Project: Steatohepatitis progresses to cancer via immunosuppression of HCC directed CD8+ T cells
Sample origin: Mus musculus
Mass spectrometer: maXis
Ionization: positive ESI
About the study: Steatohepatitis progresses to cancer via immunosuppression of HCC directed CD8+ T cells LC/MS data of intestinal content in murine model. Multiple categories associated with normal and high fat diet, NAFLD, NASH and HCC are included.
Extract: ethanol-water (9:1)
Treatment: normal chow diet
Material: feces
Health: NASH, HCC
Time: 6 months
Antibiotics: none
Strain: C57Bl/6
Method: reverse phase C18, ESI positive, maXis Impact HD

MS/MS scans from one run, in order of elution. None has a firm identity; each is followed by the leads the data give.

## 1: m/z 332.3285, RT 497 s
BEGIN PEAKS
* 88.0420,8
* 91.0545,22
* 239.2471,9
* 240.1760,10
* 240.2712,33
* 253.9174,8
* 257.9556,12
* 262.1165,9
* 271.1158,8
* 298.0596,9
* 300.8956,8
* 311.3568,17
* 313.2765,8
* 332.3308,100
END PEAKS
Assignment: Ion formula C23H42N+; adduct and structure open. A better scan would help confirm this.

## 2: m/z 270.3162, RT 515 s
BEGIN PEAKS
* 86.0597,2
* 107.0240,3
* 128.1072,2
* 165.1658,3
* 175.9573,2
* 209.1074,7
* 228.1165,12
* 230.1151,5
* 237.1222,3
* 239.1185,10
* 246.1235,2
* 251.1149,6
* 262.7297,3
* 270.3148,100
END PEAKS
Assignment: Ion formula probably C18H40N+. A better scan would help confirm this.

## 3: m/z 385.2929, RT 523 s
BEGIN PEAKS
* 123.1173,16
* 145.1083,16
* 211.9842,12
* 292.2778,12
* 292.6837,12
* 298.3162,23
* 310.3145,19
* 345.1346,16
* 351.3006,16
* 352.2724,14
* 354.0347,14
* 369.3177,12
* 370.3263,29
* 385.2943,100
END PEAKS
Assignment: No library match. Formula: undetermined. By mass alone: 123.1173 C9H15+.

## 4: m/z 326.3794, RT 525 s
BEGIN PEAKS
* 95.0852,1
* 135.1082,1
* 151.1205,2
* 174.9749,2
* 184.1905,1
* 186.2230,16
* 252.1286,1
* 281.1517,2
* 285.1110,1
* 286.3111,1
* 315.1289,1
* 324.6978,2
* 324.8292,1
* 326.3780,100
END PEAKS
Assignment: Tentatively Didecyl-dimethylammonium, CCCCCCCCCC[N+](C)(C)CCCCCCCCCC or a related isomer (C22H48N, [M]+). Likely class: Organonitrogen compounds.
Structure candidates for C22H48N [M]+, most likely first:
- Didecyl-dimethylammonium, CCCCCCCCCC[N+](C)(C)CCCCCCCCCC, p=58%
- none of these, p=42%
Peak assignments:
- 186.2230 C12H28N+
- 326.3780 precursor

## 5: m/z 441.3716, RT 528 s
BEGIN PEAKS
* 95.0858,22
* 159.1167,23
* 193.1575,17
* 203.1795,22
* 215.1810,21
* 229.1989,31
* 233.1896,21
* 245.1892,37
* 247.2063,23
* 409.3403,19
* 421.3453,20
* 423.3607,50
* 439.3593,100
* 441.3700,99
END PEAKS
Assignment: Ion formula C30H49O2+; adduct and structure open.
Peak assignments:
- 95.0858 C7H11+
- 159.1167 C12H15+
- 193.1575 C13H21O+
- 203.1795 C15H23+
- 215.1810 C16H23+
- 233.1896 C16H25O+
- 245.1892 C17H25O+
- 247.2063 C17H27O+
- 423.3607 C30H47O+
- 441.3700 precursor

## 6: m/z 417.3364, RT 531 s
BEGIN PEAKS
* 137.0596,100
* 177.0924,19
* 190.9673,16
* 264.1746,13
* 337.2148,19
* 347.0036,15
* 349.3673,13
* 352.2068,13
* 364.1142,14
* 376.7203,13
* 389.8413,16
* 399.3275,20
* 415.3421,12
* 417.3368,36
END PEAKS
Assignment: Ion formula C27H45O3+; adduct and structure open. Some main peaks are unassigned, so the spectrum may be mixed.

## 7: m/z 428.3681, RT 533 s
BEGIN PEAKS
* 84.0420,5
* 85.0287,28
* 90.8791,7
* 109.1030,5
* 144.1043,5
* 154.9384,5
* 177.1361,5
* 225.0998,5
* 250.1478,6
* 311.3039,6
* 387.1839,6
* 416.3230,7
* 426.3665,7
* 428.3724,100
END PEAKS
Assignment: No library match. Formula: undetermined. By mass alone: 85.0287 C4H5O2+.

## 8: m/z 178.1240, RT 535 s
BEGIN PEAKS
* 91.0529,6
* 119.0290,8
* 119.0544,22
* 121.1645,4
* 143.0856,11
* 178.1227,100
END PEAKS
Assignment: Ion formula C11H16NO+; adduct and structure open. A better scan would help confirm this.
